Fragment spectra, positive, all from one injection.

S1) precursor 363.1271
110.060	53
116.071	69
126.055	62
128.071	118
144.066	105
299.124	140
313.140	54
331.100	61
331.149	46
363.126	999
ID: Composition C13H24NaO10+; not identified further. This ion alone may not settle the call. Eluted at 0.9 min.

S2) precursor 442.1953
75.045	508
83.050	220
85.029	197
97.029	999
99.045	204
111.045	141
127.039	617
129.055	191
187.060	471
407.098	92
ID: By mass alone: 111.045 C6H7O2+, 99.045 C5H7O2+, 97.029 C5H5O2+, 85.029 C4H5O2+, 83.050 C5H7O+, 75.045 C3H7O2+. Eluted at 2.7 min.

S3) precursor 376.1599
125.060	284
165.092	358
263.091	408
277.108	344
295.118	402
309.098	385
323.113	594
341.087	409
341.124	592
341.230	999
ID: Composition C16H26NO9+; not identified further. Eluted at 3.1 min.
Peaks: 341.124 C16H21O8+ (loss of H2O + NH3) | 323.113 C16H19O7+ (loss of 2 H2O + NH3) | 309.098 C15H17O7+ (loss of CH9NO2) | 295.118 C15H19O6+ (loss of CH7NO3) | 277.108 C15H17O5+ (loss of CH9NO4) | 165.092 C10H13O2+ | 125.060 C7H9O2+

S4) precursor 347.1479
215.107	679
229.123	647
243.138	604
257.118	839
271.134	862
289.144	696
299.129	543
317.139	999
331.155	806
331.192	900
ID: Ion formula probably C19H23O6+. A better scan would help confirm this. Eluted at 4.5 min.
Peaks: 317.139 C18H21O5+ (loss of CH2O) | 299.129 C18H19O4+ (loss of CH4O2) | 289.144 C17H21O4+ (loss of C2H2O2) | 271.134 C17H19O3+ (loss of C2H4O3) | 257.118 C16H17O3+ (loss of C3H6O3) | 243.138 C16H19O2+ (loss of C3H4O4) | 229.123 C15H17O2+ (loss of C4H6O4) | 215.107 C14H15O2+ (loss of C5H8O4)

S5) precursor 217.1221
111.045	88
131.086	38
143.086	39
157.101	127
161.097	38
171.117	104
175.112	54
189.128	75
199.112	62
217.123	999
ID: Composition C14H17O2+; not identified further. A better scan would help confirm this. Eluted at 5.0 min.
Peaks: 217.123 C14H17O2+ (precursor) | 199.112 C14H15O+ (loss of H2O) | 189.128 C13H17O+ (loss of CO) | 175.112 C12H15O+ (loss of C2H2O) | 171.117 C13H15+ (loss of CH2O2) | 161.097 C11H13O+ (loss of C3H4O) | 157.101 C12H13+ (loss of C2H4O2) | 143.086 C11H11+ (loss of C3H6O2) | 131.086 C10H11+ (loss of C4H6O2) | 111.045 C6H7O2+ (loss of C8H10)

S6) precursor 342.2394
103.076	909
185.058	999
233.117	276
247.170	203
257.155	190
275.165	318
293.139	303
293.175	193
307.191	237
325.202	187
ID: By mass alone: 103.076 C5H11O2+. Eluted at 5.2 min.

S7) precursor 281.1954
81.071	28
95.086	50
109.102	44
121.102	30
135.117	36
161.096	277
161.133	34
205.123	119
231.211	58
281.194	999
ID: By mass alone: 161.133 C12H17+, 135.117 C10H15+, 121.102 C9H13+, 109.102 C8H13+, 95.086 C7H11+, 81.071 C6H9+. Eluted at 5.8 min.

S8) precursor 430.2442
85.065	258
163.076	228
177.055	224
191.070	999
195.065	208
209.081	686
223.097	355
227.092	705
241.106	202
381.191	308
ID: Likely formula C21H32O8 ([M+NH4]+, ion C21H36NO8+). Eluted at 6.0 min.
Peaks: 381.191 C20H29O7+ (loss of CH7NO) | 227.092 C11H15O5+ | 223.097 C12H15O4+ | 209.081 C11H13O4+ | 195.065 C10H11O4+ | 191.070 C11H11O3+ | 177.055 C10H9O3+ | 163.076 C10H11O2+ | 85.065 C5H9O+

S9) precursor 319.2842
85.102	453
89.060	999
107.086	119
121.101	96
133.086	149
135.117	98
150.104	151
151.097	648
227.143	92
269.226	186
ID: Likely Triethylene Glycol Monododecyl Ether, CCCCCCCCCCCCOCCOCCOCCO or a close isomer (C18H38O4, [M+H]+). Likely class: Organooxygen compounds. Eluted at 6.7 min.
Peaks: 151.097 C6H15O4+ (loss of C12H24) | 135.117 C10H15+ (loss of C8H24O4) | 121.101 C9H13+ (loss of C9H26O4) | 107.086 C8H11+ | 85.102 C6H13+
Candidates for C18H38O4 [M+H]+, with the chance of each: Triethylene Glycol Monododecyl Ether, CCCCCCCCCCCCOCCOCCOCCO, p=75% | other, p=25%

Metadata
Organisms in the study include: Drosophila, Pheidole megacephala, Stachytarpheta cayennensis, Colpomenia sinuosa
Acquired on: Q Exactive
Sample metadata: material: seawater dissolved organic matter; extract: methanol (100%); latitude and longitude as deposited: 21.62 N, 158.01 W; method: C18 reverse phase, positive mode, Q Exactive
Title: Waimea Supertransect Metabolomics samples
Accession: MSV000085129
